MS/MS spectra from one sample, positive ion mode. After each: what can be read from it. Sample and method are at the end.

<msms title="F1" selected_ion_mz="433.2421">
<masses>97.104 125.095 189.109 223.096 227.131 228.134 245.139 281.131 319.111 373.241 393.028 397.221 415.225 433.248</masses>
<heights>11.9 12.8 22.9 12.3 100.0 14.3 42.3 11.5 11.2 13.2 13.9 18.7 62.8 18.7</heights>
<ion>"" "" "" "" "C15H17NO+•" "" "" "" "" "" "" "C22H29N4O3+ loss of 2 H2O" "" "C22H33N4O5+ precursor"</ion>
</msms>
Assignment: Ion formula probably C22H33N4O5+. This scan alone may not settle the call. Eluted at 268 s.

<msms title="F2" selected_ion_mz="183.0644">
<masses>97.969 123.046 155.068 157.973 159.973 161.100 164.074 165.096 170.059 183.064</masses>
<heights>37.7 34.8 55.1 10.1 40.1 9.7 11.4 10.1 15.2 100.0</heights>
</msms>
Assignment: Ion formula C9H11O4+; adduct and structure open. This scan alone may not settle the call. Eluted at 169 s.

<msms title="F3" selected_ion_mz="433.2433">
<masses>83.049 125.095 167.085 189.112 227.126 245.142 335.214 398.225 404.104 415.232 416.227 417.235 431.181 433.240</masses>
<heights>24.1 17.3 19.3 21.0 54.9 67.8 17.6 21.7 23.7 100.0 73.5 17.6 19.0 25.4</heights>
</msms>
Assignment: Ion formula probably C21H37O9+. Eluted at 268 s.

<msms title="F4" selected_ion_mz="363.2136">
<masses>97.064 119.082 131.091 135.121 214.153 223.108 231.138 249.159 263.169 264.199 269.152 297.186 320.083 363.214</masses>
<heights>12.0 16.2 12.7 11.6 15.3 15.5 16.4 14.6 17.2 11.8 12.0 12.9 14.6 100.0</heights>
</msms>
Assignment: Ion formula probably C21H31O5+. This scan alone may not settle the call. Eluted at 227 s.

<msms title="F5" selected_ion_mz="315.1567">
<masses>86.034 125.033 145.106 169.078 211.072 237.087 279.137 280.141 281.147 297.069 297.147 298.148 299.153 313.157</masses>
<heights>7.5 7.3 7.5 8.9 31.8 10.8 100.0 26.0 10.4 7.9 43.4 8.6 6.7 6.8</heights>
<ion>"" "" "" "" "" "" "C19H19O2+ loss of 2 H2O" "" "" "" "C19H21O3+ loss of H2O" "" "" ""</ion>
</msms>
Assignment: Likely formula C19H22O4 ([M+H]+, ion C19H23O4+). This scan alone may not settle the call. Eluted at 215 s.

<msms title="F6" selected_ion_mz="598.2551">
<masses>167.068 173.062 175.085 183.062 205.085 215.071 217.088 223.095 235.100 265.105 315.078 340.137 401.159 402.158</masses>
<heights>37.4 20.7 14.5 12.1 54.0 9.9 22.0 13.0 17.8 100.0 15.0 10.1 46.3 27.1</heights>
<ion>"C7H9N3O2+•" "" "" "C4H11N2O6+" "C12H13O3+" "C13H11O3+" "C16H11N+•" "" "C16H13NO+•" "" "C19H11N2O3+" "C16H22NO7+" "C22H25O7+ loss of C12H11N3" "C27H20N3O+ loss of C7H16O6"</ion>
</msms>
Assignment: Ion formula probably C34H36N3O7+. Eluted at 195 s.

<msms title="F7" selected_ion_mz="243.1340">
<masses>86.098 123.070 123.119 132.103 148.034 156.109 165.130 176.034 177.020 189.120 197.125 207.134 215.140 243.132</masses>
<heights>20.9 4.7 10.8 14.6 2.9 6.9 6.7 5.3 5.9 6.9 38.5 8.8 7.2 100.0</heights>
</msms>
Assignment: Likely formula C11H18N2O4 ([M+H]+, ion C11H19N2O4+). Eluted at 153 s.

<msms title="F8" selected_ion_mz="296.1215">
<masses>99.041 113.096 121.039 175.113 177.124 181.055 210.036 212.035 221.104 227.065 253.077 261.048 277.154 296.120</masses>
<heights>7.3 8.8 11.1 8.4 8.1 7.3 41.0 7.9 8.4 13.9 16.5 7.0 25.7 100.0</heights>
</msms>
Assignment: [M+H]+ of C17H17N3S; best candidate, uncertain: c1ccc2c(c1)N=C(N1CCNCC1)c1ccccc1S2. Eluted at 200 s.

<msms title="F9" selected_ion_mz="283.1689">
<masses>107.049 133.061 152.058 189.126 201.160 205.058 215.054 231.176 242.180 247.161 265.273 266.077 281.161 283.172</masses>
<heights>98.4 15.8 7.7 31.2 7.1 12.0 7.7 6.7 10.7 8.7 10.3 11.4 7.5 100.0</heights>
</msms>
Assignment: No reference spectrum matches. Formula candidates: C19H23O2+ 0.09. Eluted at 267 s.

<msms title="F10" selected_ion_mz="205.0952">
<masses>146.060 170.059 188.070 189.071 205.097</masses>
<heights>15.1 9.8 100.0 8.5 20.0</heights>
<ion>"C9H8NO+ loss of C2H5NO" "C11H8NO+ loss of H2O + NH3" "C11H10NO2+ loss of NH3" "" "C11H13N2O2+ precursor"</ion>
</msms>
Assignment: [M+H]+ of C11H12N2O2, probably Tryptophan, NC(Cc1c[nH]c2ccccc12)C(=O)O. Class: Indoles and derivatives. Eluted at 107 s.
Structure candidates for C11H12N2O2 [M+H]+, most likely first: 0.82 Tryptophan, NC(Cc1c[nH]c2ccccc12)C(=O)O; 0.18 not listed

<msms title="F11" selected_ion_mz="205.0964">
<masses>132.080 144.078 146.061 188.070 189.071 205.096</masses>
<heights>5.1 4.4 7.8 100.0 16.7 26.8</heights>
<ion>"C9H10N+ loss of C2H3NO2" "" "C9H8NO+ loss of C2H5NO" "C11H10NO2+ loss of NH3" "" "C11H13N2O2+ precursor"</ion>
</msms>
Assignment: [M+H]+ of C11H12N2O2, probably Tryptophan, NC(Cc1c[nH]c2ccccc12)C(=O)O. Class: Indoles and derivatives. Eluted at 103 s.
Structure candidates for C11H12N2O2 [M+H]+, most likely first: 0.81 Tryptophan, NC(Cc1c[nH]c2ccccc12)C(=O)O; 0.19 not listed

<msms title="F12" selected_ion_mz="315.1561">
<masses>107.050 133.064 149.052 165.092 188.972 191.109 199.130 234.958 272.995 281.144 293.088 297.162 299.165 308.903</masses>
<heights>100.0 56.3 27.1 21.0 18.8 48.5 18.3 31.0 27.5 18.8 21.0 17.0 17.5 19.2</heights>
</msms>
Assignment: Ion formula C19H23O4+; adduct and structure open. This scan alone may not settle the call. Some main peaks are unassigned, so the spectrum may be mixed. Eluted at 203 s.

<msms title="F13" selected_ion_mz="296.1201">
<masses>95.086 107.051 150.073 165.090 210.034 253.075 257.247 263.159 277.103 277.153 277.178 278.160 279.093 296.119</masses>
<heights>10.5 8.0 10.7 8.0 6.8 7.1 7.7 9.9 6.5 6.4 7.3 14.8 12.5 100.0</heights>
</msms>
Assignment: Ion formula C17H18N3S+; adduct and structure open. This scan alone may not settle the call. Eluted at 201 s.

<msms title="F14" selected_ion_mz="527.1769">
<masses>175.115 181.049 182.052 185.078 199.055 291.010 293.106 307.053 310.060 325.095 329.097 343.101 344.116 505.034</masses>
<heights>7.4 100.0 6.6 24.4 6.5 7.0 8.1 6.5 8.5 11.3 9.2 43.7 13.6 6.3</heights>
<ion>"" "C9H9O4+" "" "" "" "" "" "" "" "" "" "C15H19O9+ loss of C9H12O4" "" ""</ion>
</msms>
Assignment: Likely formula C24H30O13 ([M+H]+, ion C24H31O13+). This scan alone may not settle the call. Eluted at 207 s.
Structure candidates for C24H30O13 [M+H]+, most likely first: 0.14 COc1cc(C(=O)OCC2OC(Oc3cc(OC)c(OC)c(OC)c3)C(O)C(O)C2O)cc(OC)c1O; 0.86 not listed

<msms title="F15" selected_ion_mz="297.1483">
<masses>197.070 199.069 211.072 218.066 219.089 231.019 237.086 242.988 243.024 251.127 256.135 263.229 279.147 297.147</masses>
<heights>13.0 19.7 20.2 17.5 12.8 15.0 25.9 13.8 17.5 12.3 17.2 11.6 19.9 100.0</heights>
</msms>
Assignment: Ion formula C19H21O3+; adduct and structure open. This scan alone may not settle the call. Some main peaks are unassigned, so the spectrum may be mixed. Eluted at 239 s.

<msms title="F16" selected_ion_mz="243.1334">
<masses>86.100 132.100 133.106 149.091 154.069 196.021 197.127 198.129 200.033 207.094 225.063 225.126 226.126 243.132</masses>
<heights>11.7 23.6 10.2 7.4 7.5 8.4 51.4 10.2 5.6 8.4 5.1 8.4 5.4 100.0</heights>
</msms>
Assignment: Ion formula C11H19N2O4+; adduct and structure open. This scan alone may not settle the call. Eluted at 153 s.

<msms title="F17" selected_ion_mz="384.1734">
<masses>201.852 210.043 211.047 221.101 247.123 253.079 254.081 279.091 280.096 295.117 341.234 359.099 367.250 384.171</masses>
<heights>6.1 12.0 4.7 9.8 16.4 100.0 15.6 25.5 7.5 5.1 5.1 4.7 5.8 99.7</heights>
<ion>"" "" "" "" "C17H15N2+ loss of C4H11NO2S" "C15H13N2S+ loss of C6H13NO2" "" "" "" "C19H19OS+ loss of C2H7N3O" "" "" "" "C21H26N3O2S+ precursor"</ion>
</msms>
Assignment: [M+H]+ of C21H25N3O2S; best candidate, uncertain: Quetiapine, OCCOCCN1CCN(C2=Nc3ccccc3Sc3ccccc32)CC1. Class: Benzothiazepines. Eluted at 210 s.
Structure candidates for C21H25N3O2S [M+H]+, most likely first: 0.58 Quetiapine, OCCOCCN1CCN(C2=Nc3ccccc3Sc3ccccc32)CC1; 0.42 not listed

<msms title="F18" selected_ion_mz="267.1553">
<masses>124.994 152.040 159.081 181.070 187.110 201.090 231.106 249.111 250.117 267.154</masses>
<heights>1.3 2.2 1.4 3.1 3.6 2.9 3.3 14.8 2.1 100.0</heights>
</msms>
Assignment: Ion formula probably C13H24NaO4+. This scan alone may not settle the call. Eluted at 186 s.

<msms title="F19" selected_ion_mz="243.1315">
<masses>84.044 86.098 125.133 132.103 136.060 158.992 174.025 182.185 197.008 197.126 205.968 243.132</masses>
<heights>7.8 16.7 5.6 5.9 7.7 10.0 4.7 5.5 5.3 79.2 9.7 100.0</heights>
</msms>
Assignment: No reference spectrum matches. No confident formula. Precursor loses CH2O2 to 197.126. Fragments with one fitting formula: 132.103 C6H14NO2+, 84.044 C4H6NO+. Eluted at 147 s.

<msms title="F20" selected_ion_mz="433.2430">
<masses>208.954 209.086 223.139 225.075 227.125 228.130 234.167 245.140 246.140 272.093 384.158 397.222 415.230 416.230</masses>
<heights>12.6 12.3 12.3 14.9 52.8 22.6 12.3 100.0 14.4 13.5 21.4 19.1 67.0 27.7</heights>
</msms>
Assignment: Ion formula probably C21H37O9+. Eluted at 265 s.

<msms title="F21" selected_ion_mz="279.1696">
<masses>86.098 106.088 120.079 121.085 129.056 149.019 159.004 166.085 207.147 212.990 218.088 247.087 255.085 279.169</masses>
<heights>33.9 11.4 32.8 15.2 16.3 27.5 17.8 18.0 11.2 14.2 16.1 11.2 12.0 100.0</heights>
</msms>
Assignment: Ion formula C15H23N2O3+; adduct and structure open. Eluted at 169 s.

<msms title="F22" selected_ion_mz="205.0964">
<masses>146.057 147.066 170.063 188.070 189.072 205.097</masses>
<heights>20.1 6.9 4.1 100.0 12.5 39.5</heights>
<ion>"" "" "" "C11H10NO2+ loss of NH3" "" "C11H13N2O2+ precursor"</ion>
</msms>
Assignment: [M+H]+ of C11H12N2O2; best candidate, uncertain: Tryptophan, NC(Cc1c[nH]c2ccccc12)C(=O)O. This scan alone may not settle the call. Eluted at 102 s.
Structure candidates for C11H12N2O2 [M+H]+, most likely first: 0.67 Tryptophan, NC(Cc1c[nH]c2ccccc12)C(=O)O; 0.33 not listed

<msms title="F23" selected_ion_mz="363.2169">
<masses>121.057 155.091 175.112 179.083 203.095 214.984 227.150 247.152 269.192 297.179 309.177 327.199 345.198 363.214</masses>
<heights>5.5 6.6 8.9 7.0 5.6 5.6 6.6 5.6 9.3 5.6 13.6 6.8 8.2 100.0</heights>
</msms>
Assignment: Ion formula C21H31O5+; adduct and structure open. This scan alone may not settle the call. Eluted at 228 s.

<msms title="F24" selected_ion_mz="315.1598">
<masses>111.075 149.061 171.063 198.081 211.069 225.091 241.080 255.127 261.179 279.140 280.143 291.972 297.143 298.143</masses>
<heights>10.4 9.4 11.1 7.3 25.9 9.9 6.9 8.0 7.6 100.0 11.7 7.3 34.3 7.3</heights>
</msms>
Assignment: Likely formula C19H22O4 ([M+H]+, ion C19H23O4+). Eluted at 216 s.

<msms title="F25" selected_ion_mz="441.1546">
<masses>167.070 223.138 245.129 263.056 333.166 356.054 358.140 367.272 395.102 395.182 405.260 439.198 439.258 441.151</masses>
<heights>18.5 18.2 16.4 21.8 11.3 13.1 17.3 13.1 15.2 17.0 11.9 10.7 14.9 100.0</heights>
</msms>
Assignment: Ion formula probably C22H26NaO8+. This scan alone may not settle the call. Eluted at 228 s.

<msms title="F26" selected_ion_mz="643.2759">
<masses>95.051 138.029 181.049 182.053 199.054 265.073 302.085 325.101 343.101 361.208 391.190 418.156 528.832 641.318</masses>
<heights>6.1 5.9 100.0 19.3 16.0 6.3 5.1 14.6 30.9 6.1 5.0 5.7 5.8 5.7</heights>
<ion>"" "" "C9H9O4+" "" "" "" "" "" "C15H19O9+" "" "C25H27O4+" "" "" ""</ion>
</msms>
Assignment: Likely formula C34H42O12 ([M+H]+, ion C34H43O12+). Class: Tannins. This scan alone may not settle the call. Eluted at 254 s.
Structure candidates for C34H42O12 [M+H]+, most likely first: 0.11 COc1cc(C(=O)OCC2OC(OC(CCCCc3ccc(O)cc3)CCc3ccc(O)cc3)C(O)C(O)C2O)cc(OC)c1O (in silico); 0.89 not listed

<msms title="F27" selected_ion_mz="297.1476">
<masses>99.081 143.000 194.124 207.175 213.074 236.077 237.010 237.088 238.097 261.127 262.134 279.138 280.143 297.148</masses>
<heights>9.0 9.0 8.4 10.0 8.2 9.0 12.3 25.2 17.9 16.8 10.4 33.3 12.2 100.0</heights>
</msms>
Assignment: Likely formula C19H20O3 ([M+H]+, ion C19H21O3+). Eluted at 239 s.

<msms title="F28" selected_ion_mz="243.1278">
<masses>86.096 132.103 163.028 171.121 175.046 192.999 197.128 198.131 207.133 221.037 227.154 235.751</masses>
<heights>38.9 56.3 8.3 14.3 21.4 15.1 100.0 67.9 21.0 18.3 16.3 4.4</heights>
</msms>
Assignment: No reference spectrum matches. No confident formula. Fragments with one fitting formula: 86.096 C5H12N+. Commonly read as 86.096 (leucine or isoleucine immonium), though other structures fit. Eluted at 154 s.

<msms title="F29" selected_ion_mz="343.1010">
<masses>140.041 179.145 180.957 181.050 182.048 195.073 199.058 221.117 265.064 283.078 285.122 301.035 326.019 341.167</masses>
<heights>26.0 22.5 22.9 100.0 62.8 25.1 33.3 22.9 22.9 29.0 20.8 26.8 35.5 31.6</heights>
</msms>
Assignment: Ion formula C15H19O9+; adduct and structure open. This scan alone may not settle the call. Some main peaks are unassigned, so the spectrum may be mixed. Eluted at 185 s.

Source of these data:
Organism: Homo sapiens
MS platform: maXis
Study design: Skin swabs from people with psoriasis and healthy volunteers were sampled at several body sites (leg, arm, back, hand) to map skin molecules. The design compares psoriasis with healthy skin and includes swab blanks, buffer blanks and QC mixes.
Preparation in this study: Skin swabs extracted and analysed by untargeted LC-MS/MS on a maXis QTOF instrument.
Clinical group: psoriasis
Material: skin swab
Title: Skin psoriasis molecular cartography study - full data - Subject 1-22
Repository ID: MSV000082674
